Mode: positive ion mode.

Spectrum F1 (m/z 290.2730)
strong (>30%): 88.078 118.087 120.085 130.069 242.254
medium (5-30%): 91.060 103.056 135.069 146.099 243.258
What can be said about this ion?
No confident formula. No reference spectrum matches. Retention 69 s.

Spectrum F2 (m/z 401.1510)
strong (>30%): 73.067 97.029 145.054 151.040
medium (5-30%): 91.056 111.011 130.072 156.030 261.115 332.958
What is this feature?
Fragment formulas: 261.115 C15H17O4+, 156.030 C6H6NO4+, 151.040 C8H7O3+, 97.029 C5H5O2+. Tentative composition C22H22N2NaO4+. Retention 75 s.

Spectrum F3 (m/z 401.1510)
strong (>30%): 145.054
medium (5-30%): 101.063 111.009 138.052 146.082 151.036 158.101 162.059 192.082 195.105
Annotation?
By mass alone: 146.082 C6H12NO3+. No confident formula. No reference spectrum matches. Retention 75 s.

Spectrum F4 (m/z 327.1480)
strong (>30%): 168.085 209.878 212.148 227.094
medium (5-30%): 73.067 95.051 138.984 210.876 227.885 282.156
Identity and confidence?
No confident formula. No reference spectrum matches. Retention 77 s.

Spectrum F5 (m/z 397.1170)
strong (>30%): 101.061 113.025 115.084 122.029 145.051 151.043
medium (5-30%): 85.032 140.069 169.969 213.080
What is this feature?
By mass alone: 113.025 C5H5O3+, 101.061 C5H9O2+. No confident formula. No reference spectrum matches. Retention 78 s.

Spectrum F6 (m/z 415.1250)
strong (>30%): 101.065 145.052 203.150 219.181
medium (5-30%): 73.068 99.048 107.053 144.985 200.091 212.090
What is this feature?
By mass alone: 145.052 C7H5N4+. No confident formula. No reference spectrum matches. Retention 78 s.

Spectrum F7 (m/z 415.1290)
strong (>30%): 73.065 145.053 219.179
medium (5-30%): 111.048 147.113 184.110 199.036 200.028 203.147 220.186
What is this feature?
No confident formula. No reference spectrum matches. Retention 79 s.

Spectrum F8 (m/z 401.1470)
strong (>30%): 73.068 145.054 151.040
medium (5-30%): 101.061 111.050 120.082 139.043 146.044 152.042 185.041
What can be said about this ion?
By mass alone: 120.082 C8H10N+, 101.061 C5H9O2+. No confident formula. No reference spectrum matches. Retention 79 s.

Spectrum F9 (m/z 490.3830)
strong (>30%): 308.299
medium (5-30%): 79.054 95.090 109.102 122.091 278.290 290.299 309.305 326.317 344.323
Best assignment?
Losses from the precursor: C6H10O4 to 344.323. By mass alone: 109.102 C8H13+. No confident formula. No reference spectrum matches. Retention 80 s.

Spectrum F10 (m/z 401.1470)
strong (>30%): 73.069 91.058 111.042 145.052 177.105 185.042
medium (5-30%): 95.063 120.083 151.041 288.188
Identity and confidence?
No confident formula. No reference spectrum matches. Retention 85 s.

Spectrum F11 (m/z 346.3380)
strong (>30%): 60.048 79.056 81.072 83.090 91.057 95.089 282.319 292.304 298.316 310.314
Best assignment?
No confident formula. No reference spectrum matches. Retention 86 s.

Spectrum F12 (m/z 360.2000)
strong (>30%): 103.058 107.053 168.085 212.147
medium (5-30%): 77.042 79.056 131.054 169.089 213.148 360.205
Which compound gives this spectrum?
Tentative composition C21H27FNO3+. A better scan would help confirm this. Much of the strong signal is not assigned to this ion. Retention 86 s.

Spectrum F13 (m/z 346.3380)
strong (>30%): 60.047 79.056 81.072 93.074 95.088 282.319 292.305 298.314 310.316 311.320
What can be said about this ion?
Losses from the precursor: 2 H2O to 310.316, 3 H2O to 292.305. No confident formula. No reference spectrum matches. Retention 88 s.

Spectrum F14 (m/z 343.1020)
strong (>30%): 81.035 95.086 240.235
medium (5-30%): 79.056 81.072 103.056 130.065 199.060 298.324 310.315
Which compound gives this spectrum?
By mass alone: 95.086 C7H11+. No confident formula. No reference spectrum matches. Retention 90 s.

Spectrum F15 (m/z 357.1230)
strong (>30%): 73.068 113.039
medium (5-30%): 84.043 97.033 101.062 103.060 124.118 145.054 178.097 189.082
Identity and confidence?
By mass alone: 113.039 C9H5+. No confident formula. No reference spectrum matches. Retention 91 s.

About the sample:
Sample origin: Bacillus velezensis and Rhizoctonia solani
Mass spectrometer: Xevo G2 Q-Tof
Preparation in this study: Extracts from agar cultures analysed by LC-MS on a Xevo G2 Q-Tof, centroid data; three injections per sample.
Treatment: co-culture with R. solani
Setting: co-culture zone, pathogen side
Project: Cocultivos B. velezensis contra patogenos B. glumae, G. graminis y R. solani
